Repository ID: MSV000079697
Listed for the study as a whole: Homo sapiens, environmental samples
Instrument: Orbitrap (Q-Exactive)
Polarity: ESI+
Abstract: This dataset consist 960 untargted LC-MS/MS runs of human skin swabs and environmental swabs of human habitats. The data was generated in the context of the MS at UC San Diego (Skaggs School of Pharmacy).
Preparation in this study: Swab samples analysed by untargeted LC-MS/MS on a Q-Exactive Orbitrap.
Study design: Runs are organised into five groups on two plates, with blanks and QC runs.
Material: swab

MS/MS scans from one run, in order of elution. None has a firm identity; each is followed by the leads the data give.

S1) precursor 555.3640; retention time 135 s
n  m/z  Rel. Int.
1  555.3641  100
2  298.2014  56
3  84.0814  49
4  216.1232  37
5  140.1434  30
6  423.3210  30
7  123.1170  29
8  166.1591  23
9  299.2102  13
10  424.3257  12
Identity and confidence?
C29H51N2O8+; most likely C29H50N2O8 as [M+H]+. No structure assigned. Confidence 0.88.
Peak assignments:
- 555.3641: precursor
- 298.2014: C16H28NO4+
- 216.1232: C10H18NO4+
- 166.1591: C11H20N+
- 140.1434: C9H18N+
- 123.1170: C9H15+
- 84.0814: C5H10N+

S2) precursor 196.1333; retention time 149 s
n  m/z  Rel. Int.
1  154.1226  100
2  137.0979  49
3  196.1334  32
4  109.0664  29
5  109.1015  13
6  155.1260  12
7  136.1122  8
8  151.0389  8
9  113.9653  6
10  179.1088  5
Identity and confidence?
The ion is C11H18NO2+. This scan alone may not settle the call. Confidence 0.96.
Peak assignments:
- 196.1334: precursor
- 154.1226: C9H16NO+
- 136.1122: C9H14N+
- 109.1015: C8H13+

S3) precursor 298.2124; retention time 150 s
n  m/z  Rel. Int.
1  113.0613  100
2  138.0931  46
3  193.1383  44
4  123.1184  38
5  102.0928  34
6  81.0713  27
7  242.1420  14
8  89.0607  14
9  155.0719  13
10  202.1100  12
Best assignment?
Not annotated.

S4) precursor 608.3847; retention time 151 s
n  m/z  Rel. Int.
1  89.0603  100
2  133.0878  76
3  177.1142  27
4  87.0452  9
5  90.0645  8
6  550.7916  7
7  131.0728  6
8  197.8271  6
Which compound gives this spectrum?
The ion is C26H58NO14+. Another ion of the same compound would help confirm this.

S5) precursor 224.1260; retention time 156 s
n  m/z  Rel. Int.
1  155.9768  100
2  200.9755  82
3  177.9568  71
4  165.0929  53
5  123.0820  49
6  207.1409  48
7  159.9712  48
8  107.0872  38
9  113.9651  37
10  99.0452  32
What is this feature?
No confident match or formula.

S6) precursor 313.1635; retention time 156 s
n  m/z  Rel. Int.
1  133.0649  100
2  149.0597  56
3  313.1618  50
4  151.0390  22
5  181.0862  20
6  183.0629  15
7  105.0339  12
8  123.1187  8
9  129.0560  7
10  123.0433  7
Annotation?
Tentative formulas, best first: C16H25O6+ (score 0.20, explains 51%).

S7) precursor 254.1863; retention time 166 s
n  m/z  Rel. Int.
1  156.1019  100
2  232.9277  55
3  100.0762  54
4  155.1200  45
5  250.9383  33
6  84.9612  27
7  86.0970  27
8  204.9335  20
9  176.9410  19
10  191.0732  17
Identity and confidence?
By mass alone: 156.1019 C8H14NO2+, 100.0762 C5H10NO+, 86.0970 C5H12N+. Commonly read as 86.0970 (leucine or isoleucine immonium), though other structures fit.

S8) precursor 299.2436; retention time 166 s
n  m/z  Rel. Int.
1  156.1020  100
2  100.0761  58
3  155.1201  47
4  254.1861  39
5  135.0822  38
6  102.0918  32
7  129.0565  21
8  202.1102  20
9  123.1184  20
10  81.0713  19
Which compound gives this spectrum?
Neutral losses: C2H7N to 254.1861. By mass alone: 156.1020 C8H14NO2+, 102.0918 C5H12NO+, 100.0761 C5H10NO+.

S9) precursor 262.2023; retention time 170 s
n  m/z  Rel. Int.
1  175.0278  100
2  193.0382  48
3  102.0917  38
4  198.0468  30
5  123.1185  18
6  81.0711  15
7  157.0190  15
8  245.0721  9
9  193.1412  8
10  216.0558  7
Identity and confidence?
By mass alone: 102.0917 C5H12NO+.

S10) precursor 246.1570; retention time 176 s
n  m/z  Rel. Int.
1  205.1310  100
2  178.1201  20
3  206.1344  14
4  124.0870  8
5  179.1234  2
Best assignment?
Tentative composition C12H21N3NaO+. Another ion of the same compound would help confirm this. Confidence 0.64.
Peak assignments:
- 205.1310: C10H18N2NaO+
- 178.1201: C9H17NNaO+
- 124.0870: C6H10N3+

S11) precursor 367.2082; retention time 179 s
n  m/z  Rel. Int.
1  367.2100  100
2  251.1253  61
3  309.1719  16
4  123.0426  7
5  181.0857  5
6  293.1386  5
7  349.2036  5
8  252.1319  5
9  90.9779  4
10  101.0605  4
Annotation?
C18H32NaO6+; most likely C18H32O6 as [M+Na]+. No structure assigned. Confidence 0.84.
Peak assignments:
- 367.2100: precursor
- 251.1253: C12H20NaO4+
- 181.0857: C10H13O3+
- 123.0426: C5H8NaO2+
- 101.0605: C5H9O2+

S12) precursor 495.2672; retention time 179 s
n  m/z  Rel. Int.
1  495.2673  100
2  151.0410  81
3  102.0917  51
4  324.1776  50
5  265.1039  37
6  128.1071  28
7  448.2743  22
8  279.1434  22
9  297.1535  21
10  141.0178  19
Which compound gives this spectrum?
By mass alone: 128.1071 C7H14NO+, 102.0917 C5H12NO+.

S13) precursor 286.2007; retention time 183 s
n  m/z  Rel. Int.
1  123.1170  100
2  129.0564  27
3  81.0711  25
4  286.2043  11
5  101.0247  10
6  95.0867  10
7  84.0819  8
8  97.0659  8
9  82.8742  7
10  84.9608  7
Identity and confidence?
C15H28NO4+; most likely C15H24O4 as [M+NH4]+. No structure assigned. This scan alone may not settle the call. Confidence 0.78.
Peak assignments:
- 286.2043: precursor
- 123.1170: C9H15+
- 97.0659: C6H9O+
- 95.0867: C7H11+

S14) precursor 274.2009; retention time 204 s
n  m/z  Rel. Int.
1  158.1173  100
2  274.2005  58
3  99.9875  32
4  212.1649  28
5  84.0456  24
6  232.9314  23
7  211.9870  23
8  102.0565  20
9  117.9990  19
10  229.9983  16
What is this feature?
Tentative composition C14H28NO4+. This scan alone may not settle the call. Confidence 0.88.
Peak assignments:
- 274.2005: precursor
- 212.1649: C12H22NO2+
- 158.1173: C8H16NO2+

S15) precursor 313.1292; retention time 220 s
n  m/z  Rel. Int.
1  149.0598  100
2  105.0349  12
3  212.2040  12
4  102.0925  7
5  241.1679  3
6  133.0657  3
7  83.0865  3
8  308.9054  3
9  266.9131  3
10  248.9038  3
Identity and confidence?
Tentative formulas, best first: C16H17N4O3+ (score 0.12, explains 36%); C15H21O7+ (score 0.09, explains 33%).
